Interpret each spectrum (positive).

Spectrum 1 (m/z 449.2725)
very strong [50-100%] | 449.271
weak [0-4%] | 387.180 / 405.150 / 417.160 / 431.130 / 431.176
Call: Ion formula probably C20H42NaO9+. This ion alone may not settle the call. tR 5.1 min.

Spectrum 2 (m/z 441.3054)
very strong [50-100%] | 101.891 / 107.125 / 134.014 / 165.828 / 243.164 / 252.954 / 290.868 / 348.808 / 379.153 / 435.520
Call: Composition C21H45O9+; not identified further. This scan alone may not settle the call. tR 5.2 min.

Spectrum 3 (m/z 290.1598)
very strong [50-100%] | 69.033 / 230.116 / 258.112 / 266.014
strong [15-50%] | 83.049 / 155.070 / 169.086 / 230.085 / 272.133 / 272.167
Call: Composition C13H24NO6+; not identified further. This scan alone may not settle the call. tR 7.0 min.

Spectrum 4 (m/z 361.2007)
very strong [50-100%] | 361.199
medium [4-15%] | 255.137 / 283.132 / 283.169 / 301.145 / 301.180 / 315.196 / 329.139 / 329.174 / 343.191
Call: Composition C21H29O5+; not identified further. tR 8.3 min.

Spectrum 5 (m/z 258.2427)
very strong [50-100%] | 76.075 [C3H10NO+ (C12H22O lost)] / 240.231 [C15H30NO+ (H2O lost)]
strong [15-50%] | 58.065 [C3H8N+] / 214.041 / 238.040 / 242.036 / 258.244 [C15H32NO2+ (precursor)]
medium [4-15%] | 228.056 / 241.215 [C15H29O2+ (NH3 lost)] / 255.022
Call: [M+H]+ of C15H31NO2; a weak lead is Lauric isopropanolamide, CCCCCCCCCCCC(=O)NCC(C)O or something close to it. tR 9.0 min.
Candidates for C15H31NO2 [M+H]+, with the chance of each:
  0.36 Lauric isopropanolamide, CCCCCCCCCCCC(=O)NCC(C)O
  0.64 not listed

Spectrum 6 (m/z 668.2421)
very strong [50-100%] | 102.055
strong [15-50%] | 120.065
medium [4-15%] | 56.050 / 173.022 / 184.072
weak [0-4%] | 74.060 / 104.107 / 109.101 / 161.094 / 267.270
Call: Low-mass fragments fit 120.065 C4H10NO3+, 102.055 C4H8NO2+. tR 9.5 min.

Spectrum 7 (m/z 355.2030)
very strong [50-100%] | 175.015 [C6H8O4P+ (C13H24 lost)] / 229.062 [C10H14O4P+ (C9H18 lost)] / 291.195 / 355.200 [C19H32O4P+ (precursor)]
medium [4-15%] | 71.085 [C5H11+] / 85.101 [C6H13+] / 187.015 [C7H8O4P+ (C12H24 lost)] / 263.200 / 301.156 [C15H26O4P+ (C4H6 lost)] / 323.224
Call: Likely formula C19H31O4P ([M+H]+, ion C19H32O4P+). This scan alone may not settle the call. tR 10.0 min.

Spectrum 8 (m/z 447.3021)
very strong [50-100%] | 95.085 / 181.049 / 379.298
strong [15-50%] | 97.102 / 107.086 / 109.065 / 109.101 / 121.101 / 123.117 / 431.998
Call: Low-mass fragments fit 123.117 C9H15+, 95.085 C7H11+. tR 11.1 min.

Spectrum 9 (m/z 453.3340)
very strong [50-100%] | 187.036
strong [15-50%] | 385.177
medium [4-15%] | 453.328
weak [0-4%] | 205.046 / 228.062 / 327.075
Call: Formula candidates: C23H50O6P+ 0.33. tR 12.4 min.

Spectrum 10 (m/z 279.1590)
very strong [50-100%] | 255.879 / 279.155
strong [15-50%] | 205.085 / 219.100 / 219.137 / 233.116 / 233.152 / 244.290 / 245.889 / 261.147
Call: Composition C16H23O4+; not identified further. tR 14.2 min.

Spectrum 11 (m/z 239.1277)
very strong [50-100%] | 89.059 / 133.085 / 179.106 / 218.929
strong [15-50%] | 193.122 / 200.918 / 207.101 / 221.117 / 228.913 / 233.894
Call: Mass differences fit H2O to 221.117, CH4O to 207.101, CH2O2 to 193.122, C2H4O2 to 179.106. Low-mass fragments fit 133.085 C6H13O3+, 89.059 C4H9O2+. tR 14.8 min.

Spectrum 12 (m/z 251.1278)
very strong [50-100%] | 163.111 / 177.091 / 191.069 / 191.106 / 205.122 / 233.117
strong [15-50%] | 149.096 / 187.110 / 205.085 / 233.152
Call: Mass differences fit H2O to 233.117, CH2O2 to 205.122, C2H6O to 205.085, C2H4O2 to 191.106. Formula candidates: C14H19O4+ 0.92. Top candidate: [M+H]+ of C14H18O4. Under C14H19O4+: fragments: 233.117 C14H17O3+, 205.122 C13H17O2+, 205.085 C12H13O3+, 191.106 C12H15O2+, 191.069 C11H11O3+, 177.091 C11H13O2+, 163.111 C11H15O+, 149.096 C10H13O+. tR 14.8 min.

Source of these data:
Source given for the study: environmental samples
Instrument: LTQ Orbitrap Elite
Material: seawater or river water, PPL solid-phase extract
Dataset: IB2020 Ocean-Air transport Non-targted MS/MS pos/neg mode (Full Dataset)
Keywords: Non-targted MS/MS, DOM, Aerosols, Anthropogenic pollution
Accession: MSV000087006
